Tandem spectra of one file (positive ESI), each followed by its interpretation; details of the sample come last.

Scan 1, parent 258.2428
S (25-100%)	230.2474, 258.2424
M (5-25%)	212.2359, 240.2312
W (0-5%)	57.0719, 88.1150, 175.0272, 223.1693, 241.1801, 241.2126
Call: Neutral losses: H2O to 240.2312, CO to 230.2474. Tentative formulas, best first: C15H32NO2+ (35% of fragment height). If right, neutral C15H31NO2, [M+H]+. Elutes at 81 s.

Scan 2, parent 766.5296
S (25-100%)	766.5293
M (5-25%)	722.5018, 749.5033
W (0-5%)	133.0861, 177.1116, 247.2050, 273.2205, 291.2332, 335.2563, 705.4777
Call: Neutral losses: NH3 to 749.5033. Best ion formula, uncertain: C39H76NO13+. Elutes at 76 s.

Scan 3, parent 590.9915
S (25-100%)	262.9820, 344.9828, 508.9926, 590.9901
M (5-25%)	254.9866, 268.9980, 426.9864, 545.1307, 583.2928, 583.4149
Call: Likely inorganic or metal-containing ion. Elutes at 24 s.

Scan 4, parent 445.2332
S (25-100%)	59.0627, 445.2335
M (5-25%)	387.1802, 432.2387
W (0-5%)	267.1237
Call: Composition C24H33N2O6+; not identified further. This ion alone may not settle the call. Elutes at 29 s.

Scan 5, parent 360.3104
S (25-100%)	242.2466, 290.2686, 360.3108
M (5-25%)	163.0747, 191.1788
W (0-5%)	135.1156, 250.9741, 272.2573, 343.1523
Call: Tentative formulas, best first: C20H42NO4+ (72% of fragment height). Elutes at 49 s.

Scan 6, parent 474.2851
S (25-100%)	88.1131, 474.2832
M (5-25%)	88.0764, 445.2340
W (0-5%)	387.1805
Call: Small ions: 88.1131 C5H14N+, 88.0764 C4H10NO+. Tentative formulas, best first: C27H40NO6+ (81% of fragment height). Elutes at 30 s.

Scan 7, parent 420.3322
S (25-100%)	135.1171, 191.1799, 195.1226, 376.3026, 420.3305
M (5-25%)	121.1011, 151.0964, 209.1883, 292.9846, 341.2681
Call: Ion C22H46NO6+, likely [M+NH4]+ of C22H42O6; structure open. Elutes at 50 s.

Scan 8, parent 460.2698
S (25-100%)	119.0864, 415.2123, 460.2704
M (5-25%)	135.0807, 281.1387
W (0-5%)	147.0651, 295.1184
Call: Neutral losses: C2H7N to 415.2123. Best ion formula, uncertain: C26H38NO6+. Elutes at 36 s.

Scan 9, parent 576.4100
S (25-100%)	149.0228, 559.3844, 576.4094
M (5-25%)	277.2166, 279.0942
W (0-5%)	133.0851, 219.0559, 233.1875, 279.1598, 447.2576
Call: Neutral losses: NH3 to 559.3844. Best ion formula, uncertain: C30H58NO9+. The call may need more than this one scan. Elutes at 71 s.

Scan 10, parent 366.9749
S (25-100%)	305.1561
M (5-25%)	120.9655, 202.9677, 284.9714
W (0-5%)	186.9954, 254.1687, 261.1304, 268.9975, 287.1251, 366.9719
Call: Likely inorganic or metal-containing ion. A better scan would help confirm this. Elutes at 23 s.

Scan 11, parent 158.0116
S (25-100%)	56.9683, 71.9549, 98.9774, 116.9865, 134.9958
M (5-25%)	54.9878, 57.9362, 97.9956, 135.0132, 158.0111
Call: Reads as calcium adduct ion (CaC4H8NO3+). Elutes at 82 s.

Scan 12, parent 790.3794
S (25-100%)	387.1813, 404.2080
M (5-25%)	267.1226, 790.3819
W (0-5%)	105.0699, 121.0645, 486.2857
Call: Ion C44H56NO12+, likely [2M+NH4]+ of C22H26O6; structure open. This ion alone may not settle the call. Elutes at 32 s.

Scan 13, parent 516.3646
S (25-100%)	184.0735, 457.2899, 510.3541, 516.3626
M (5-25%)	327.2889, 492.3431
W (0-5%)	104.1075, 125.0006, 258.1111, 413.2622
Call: Neutral losses: C3H9N to 457.2899. Small ions: 104.1075 C5H14NO+. Elutes at 116 s.

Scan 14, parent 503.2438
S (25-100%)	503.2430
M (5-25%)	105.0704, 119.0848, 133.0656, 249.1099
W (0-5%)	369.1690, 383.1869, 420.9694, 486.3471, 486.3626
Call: Small ions: 119.0848 C9H11+, 105.0704 C8H9+. Tentative formulas, best first: C27H36KN4O3+ (66% of fragment height). If right, neutral C27H36N4O3, [M+K]+. Elutes at 103 s.

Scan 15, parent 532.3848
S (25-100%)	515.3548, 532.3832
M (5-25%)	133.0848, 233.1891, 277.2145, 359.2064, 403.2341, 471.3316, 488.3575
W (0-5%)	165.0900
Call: Best ion formula, uncertain: C28H54NO8+. A better scan would help confirm this. Elutes at 68 s.

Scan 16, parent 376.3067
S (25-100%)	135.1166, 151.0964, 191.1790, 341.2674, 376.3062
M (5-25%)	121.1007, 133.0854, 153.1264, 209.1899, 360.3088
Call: Best ion formula, uncertain: C20H42NO5+. Elutes at 49 s.

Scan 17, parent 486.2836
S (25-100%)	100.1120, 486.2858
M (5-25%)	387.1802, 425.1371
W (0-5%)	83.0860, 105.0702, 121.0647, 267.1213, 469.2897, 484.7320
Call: Small ions: 100.1120 C6H14N+, 83.0860 C6H11+. Elutes at 32 s.

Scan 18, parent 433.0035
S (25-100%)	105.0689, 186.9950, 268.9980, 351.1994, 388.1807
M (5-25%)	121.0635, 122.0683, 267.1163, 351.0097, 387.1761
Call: Likely inorganic or metal-containing ion. A better scan would help confirm this. Elutes at 27 s.

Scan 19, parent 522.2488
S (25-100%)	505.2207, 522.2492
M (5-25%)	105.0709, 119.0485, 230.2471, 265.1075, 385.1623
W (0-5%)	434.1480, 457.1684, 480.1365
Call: Neutral losses: NH3 to 505.2207. Small ions: 105.0709 C8H9+. Elutes at 60 s.

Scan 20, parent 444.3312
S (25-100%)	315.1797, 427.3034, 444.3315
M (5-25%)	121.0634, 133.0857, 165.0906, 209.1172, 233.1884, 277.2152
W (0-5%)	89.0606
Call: Neutral losses: NH3 to 427.3034. Likely CC(C)(C)CC(C)(C)c1ccc(OCCOCCOCCOCCOCCO)cc1 (C24H42O6, [M+NH4]+). Likely class: Benzene and substituted derivatives. Elutes at 72 s.
Structure candidates for C24H42O6 [M+NH4]+, most likely first: 0.74 CC(C)(C)CC(C)(C)c1ccc(OCCOCCOCCOCCOCCO)cc1 | 0.05 CCCCCC(C)(C)c1ccc(OCCOCCOCCOCCOCCO)cc1 | 0.21 something else

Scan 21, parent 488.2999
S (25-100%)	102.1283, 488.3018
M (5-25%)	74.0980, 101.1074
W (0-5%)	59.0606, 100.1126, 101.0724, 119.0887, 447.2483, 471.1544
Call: Small ions: 102.1283 C6H16N+, 101.1074 C5H13N2+, 100.1126 C6H14N+. Elutes at 34 s.

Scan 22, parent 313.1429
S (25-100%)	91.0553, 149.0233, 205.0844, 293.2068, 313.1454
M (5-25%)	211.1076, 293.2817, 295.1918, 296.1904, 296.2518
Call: [M+H]+ of C19H20O4; a weak lead is Benzyl butyl phthalate, CCCCOC(=O)c1ccccc1C(=O)OCc1ccccc1 or something close to it. A better scan would help confirm this. Elutes at 55 s.
Structure candidates for C19H20O4 [M+H]+, most likely first: 0.42 Benzyl butyl phthalate, CCCCOC(=O)c1ccccc1C(=O)OCc1ccccc1 | 0.58 something else

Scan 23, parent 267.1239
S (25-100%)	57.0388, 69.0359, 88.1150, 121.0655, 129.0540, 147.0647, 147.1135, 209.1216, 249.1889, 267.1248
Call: Neutral losses: C6H10O4 to 121.0655. Small ions: 121.0655 C8H9O+. Elutes at 33 s.

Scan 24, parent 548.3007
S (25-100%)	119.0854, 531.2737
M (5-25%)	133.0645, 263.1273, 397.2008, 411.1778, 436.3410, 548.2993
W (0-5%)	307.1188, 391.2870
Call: Neutral losses: NH3 to 531.2737. Ion C33H42NO6+, likely [M+NH4]+ of C33H38O6; structure open. Elutes at 133 s.

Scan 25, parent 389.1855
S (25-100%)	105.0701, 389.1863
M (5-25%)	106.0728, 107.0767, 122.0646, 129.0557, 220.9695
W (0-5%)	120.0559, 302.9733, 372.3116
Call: Small ions: 129.0557 C6H9O3+, 105.0701 C8H9+. Elutes at 30 s.

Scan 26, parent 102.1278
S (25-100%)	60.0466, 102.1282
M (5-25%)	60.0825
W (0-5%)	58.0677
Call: Best ion formula, uncertain: C6H16N+. Elutes at 80 s.

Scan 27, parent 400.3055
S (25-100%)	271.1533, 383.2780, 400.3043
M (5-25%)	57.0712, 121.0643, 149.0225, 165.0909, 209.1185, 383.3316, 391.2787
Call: Neutral losses: NH3 to 383.2780. [M+NH4]+ of C22H38O5; best candidate, uncertain: Triton X-45(n=4), CC(C)(C)CC(C)(C)c1ccc(OCCOCCOCCOCCO)cc1. Likely class: Benzene and substituted derivatives. Elutes at 75 s.
Structure candidates for C22H38O5 [M+NH4]+, most likely first: 0.69 Triton X-45(n=4), CC(C)(C)CC(C)(C)c1ccc(OCCOCCOCCOCCO)cc1 | 0.03 CCCCCC(C)(C)c1ccc(OCCOCCOCCOCCO)cc1 | 0.28 something else

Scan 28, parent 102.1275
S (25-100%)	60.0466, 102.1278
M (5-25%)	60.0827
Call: Best ion formula, uncertain: C6H16N+. Elutes at 58 s.

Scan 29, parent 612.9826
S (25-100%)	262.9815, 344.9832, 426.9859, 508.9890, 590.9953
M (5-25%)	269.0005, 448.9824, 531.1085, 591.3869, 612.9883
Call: Likely inorganic or metal-containing ion. A better scan would help confirm this. Elutes at 24 s.

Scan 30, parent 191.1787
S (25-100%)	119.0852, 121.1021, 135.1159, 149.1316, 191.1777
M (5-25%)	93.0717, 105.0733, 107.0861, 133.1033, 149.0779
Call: Neutral losses: C3H6 to 149.1316, C4H8 to 135.1159. Small ions: 121.1021 C9H13+, 119.0852 C9H11+, 107.0861 C8H11+. Tentative formulas, best first: C14H23+ (58% of fragment height). Elutes at 48 s.

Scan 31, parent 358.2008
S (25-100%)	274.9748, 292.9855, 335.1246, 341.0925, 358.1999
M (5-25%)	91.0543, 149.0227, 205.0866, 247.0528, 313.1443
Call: Neutral losses: C2H7N to 313.1443. Small ions: 91.0543 C7H7+. Elutes at 65 s.

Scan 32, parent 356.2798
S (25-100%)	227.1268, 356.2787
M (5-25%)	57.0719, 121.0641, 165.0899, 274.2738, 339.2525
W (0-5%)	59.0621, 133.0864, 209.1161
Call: Neutral losses: NH3 to 339.2525. [M+NH4]+ of C20H34O4; best candidate, uncertain: CC(C)(C)CC(C)(C)c1ccc(OCCOCCOCCO)cc1. Elutes at 78 s.
Structure candidates for C20H34O4 [M+NH4]+, most likely first: 0.62 CC(C)(C)CC(C)(C)c1ccc(OCCOCCOCCO)cc1 | 0.06 CCCCCC(C)(C)c1ccc(OCCOCCOCCO)cc1 | 0.32 something else

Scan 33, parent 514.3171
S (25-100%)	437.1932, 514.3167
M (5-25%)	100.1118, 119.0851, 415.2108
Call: Small ions: 119.0851 C9H11+, 100.1118 C6H14N+. Elutes at 42 s.

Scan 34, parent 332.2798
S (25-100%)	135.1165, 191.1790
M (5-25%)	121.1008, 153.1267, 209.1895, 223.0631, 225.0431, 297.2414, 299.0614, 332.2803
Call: Neutral losses: H2O + NH3 to 297.2414. Ion C18H38NO4+, likely [M+NH4]+ of C18H34O4; structure open. Much of the strong signal is not assigned to this ion. Elutes at 51 s.

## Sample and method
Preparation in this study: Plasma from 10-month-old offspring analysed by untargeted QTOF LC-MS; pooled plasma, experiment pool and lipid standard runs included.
Material: lipid standards
Run type: standard
Study: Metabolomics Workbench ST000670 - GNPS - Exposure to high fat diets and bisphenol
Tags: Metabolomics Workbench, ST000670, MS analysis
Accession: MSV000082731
